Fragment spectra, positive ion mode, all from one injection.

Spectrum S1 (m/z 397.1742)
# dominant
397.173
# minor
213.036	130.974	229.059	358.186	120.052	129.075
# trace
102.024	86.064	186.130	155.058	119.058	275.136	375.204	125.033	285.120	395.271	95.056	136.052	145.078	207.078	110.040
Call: Tentative composition C20H26N2NaO5+. This scan alone may not settle the call. Elutes at 276 s.

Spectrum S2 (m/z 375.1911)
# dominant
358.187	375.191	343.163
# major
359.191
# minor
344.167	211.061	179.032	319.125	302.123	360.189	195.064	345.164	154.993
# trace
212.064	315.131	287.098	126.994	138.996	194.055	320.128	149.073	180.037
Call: Tentative composition C20H27N2O5+. This ion alone may not settle the call. Elutes at 279 s.

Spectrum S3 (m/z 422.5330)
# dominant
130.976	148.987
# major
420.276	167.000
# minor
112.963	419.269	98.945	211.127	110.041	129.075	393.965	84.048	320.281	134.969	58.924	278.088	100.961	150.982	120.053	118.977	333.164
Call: Reads as inorganic or metal-containing ion. Elutes at 291 s.

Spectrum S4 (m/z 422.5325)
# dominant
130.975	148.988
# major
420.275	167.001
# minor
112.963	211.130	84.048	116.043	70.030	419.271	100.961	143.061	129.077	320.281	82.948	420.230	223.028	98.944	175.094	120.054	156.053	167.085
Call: Reads as inorganic or metal-containing ion. Elutes at 293 s.

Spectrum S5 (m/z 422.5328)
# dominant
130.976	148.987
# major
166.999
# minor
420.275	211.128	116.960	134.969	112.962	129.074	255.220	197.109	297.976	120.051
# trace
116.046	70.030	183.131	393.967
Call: Reads as inorganic or metal-containing ion. Elutes at 294 s.

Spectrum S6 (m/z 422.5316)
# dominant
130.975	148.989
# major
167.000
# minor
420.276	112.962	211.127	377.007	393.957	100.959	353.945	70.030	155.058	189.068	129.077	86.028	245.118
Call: Reads as inorganic or metal-containing ion. Elutes at 297 s.

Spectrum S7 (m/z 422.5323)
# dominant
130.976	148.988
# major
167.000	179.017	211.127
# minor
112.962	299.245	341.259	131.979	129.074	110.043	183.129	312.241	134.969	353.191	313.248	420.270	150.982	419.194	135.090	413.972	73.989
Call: Reads as inorganic or metal-containing ion. This scan alone may not settle the call. Elutes at 301 s.

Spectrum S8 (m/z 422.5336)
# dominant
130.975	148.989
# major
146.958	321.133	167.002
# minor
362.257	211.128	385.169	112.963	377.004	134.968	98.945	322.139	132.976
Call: Reads as inorganic or metal-containing ion. This scan alone may not settle the call. Elutes at 314 s.

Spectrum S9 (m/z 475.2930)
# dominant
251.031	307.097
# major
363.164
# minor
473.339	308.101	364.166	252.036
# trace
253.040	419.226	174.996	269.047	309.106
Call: Tentative composition C26H35N8O+. This ion alone may not settle the call. Some main peaks are unassigned, so the spectrum may be mixed. Elutes at 337 s.

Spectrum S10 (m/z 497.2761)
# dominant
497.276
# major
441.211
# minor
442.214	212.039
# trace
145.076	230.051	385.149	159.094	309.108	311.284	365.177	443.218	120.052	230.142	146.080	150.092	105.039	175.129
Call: Tentative composition C26H34N8NaO+. This scan alone may not settle the call. Elutes at 340 s.
Fragment ions: 497.276 precursor | 441.211 C22H26N8NaO+ (loss of C4H8) | 385.149 C18H18N8NaO+ | 365.177 C24H21N4+ | 145.076 C9H9N2+

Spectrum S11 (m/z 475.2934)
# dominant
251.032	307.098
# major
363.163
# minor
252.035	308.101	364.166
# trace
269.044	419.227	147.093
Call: Tentative composition C26H35N8O+. This ion alone may not settle the call. Some main peaks are unassigned, so the spectrum may be mixed. Elutes at 341 s.

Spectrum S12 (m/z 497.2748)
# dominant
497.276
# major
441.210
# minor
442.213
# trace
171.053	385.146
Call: Tentative composition C27H37N4O5+. This scan alone may not settle the call. Elutes at 350 s.

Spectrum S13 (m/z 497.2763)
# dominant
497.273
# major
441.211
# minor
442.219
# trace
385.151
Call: Tentative composition C26H34N8NaO+. This scan alone may not settle the call. Elutes at 351 s.
Fragment ions: 497.273 precursor | 442.219 C22H27N8NaO+• | 441.211 C22H26N8NaO+ (loss of C4H8) | 385.151 C18H18N8NaO+

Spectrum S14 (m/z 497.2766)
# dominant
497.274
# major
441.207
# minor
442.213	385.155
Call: Tentative composition C27H37N4O5+. This scan alone may not settle the call. Elutes at 353 s.

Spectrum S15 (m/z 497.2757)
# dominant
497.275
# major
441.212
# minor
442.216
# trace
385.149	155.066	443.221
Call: Tentative composition C27H37N4O5+. This scan alone may not settle the call. Elutes at 354 s.
Fragment ions: 497.275 precursor | 441.212 C23H29N4O5+ (loss of C4H8) | 155.066 C3H11N2O5+

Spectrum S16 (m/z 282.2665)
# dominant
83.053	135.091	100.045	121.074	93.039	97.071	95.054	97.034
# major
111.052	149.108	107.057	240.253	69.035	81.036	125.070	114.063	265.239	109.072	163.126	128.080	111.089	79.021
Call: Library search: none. Formula: undetermined. Neutral losses: NH3 to 265.239. Elutes at 357 s.

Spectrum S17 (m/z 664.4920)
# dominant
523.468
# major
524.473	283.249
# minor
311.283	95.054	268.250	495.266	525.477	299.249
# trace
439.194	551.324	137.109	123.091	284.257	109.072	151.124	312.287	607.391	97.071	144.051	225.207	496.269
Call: Ion formula C35H71NO8P+; adduct and structure open. Elutes at 400 s.

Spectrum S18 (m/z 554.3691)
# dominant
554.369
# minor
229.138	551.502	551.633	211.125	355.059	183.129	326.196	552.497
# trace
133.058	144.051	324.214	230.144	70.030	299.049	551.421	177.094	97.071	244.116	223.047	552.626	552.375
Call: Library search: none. Formula: undetermined. Elutes at 403 s.

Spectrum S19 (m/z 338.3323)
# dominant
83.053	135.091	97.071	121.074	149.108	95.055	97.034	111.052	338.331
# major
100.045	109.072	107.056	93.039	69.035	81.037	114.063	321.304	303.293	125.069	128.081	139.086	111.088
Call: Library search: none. Formula: undetermined. Neutral losses: NH3 to 321.304. Elutes at 406 s.

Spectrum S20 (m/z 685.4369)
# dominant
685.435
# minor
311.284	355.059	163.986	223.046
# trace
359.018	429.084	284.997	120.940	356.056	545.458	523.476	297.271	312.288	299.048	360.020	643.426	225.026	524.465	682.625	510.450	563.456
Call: Ion formula C42H63NaO4P+; adduct and structure open. This ion alone may not settle the call. Elutes at 413 s.

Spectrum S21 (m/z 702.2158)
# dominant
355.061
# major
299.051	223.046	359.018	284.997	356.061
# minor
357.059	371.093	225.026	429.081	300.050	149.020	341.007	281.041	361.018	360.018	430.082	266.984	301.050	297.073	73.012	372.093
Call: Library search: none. Candidate ion formulas, none certain: C33H40N3O10S2+ (score 0.14, explains 100%). Elutes at 413 s.

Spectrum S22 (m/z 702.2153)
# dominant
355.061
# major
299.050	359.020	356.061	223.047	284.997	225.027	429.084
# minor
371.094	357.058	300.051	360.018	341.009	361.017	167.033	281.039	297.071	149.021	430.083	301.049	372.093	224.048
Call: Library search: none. Candidate ion formulas, none certain: C30H35F3N3O13+ (score 0.77, explains 100%); C32H36N3O15+ (score 0.23, explains 97%). The first would be C30H34F3N3O13 as [M+H]+. Assuming C30H35F3N3O13+: main product ions: 284.997 C7H4F3N2O7+, 223.047 C11H6F3N2+, 167.033 C8H7O4+, 149.021 C6H4F3O+. Elutes at 414 s.

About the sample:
Source: Staphylococcus sp.
Instrument: impact HD
Preparation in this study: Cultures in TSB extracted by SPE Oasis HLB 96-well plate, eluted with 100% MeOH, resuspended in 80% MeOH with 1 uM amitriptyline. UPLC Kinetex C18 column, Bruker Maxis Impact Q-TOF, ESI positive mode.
Material: culture extract of skin isolate
Medium: TSB
Setting: human skin isolate
Extract: SPE HLB, 100% MeOH elution
Title: Human Skin Microbiome Isolates
